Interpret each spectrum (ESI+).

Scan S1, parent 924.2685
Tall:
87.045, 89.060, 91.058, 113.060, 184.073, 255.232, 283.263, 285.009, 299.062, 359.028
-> By mass alone: 89.060 C4H9O2+, 87.045 C4H7O2+. Possible markers: 89.060 (polyethylene glycol unit). RT = 53.7 min

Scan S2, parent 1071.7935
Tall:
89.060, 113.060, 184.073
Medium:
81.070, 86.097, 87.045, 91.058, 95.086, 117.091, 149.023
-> By mass alone: 89.060 C4H9O2+, 87.045 C4H7O2+, 86.097 C5H12N+, 81.070 C6H9+. Possible markers: 89.060 (polyethylene glycol unit). RT = 53.8 min

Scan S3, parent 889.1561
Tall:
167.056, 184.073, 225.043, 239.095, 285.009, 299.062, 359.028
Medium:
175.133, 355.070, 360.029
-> Reads as siloxane background ion. RT = 53.8 min

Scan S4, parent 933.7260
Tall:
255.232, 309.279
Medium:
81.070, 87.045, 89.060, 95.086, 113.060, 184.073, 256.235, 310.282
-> By mass alone: 89.060 C4H9O2+, 87.045 C4H7O2+, 81.070 C6H9+. RT = 53.8 min

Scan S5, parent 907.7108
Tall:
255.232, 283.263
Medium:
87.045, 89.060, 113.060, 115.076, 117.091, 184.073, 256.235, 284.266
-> By mass alone: 89.060 C4H9O2+, 87.045 C4H7O2+. Possible markers: 89.060 (polyethylene glycol unit). RT = 53.8 min

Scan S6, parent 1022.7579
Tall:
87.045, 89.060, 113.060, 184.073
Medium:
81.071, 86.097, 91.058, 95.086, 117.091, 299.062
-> By mass alone: 89.060 C4H9O2+, 87.045 C4H7O2+, 86.097 C5H12N+, 81.071 C6H9+. Possible markers: 89.060 (polyethylene glycol unit). RT = 53.9 min

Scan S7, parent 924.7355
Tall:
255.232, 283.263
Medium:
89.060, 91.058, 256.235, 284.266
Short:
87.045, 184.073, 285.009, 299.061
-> Best ion formula, uncertain: C50H102NO13+. RT = 53.9 min.
Annotated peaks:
m/z 87.045 C4H7O2+
m/z 255.232 C16H31O2+
m/z 283.263 C18H35O2+
m/z 285.009 C7H9O12+
Ranked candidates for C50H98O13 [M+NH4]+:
CCCCCCCCCCCCCCCC(=O)OCCOCCOCCOCCOCCOCCOCCOCCOCCOCCOC(=O)CCCCCCCCCCCCC (in silico) (0.19)
none of these (0.81)

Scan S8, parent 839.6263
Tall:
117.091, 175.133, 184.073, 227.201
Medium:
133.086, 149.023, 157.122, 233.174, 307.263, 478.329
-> Best ion formula, uncertain: C47H88N2O8P+. Another ion of the same compound would help confirm this. RT = 53.9 min.
Annotated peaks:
m/z 117.091 C6H13O2+
m/z 157.122 C9H17O2+
m/z 175.133 C9H19O3+
m/z 184.073 C5H15NO4P+
m/z 227.201 C14H27O2+
m/z 233.174 C12H25O4+
m/z 478.329 C24H49NO6P+

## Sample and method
Species: Theonella swinhoei
Mass spectrometer: Q Exactive
Strain: yellow chemotype
Data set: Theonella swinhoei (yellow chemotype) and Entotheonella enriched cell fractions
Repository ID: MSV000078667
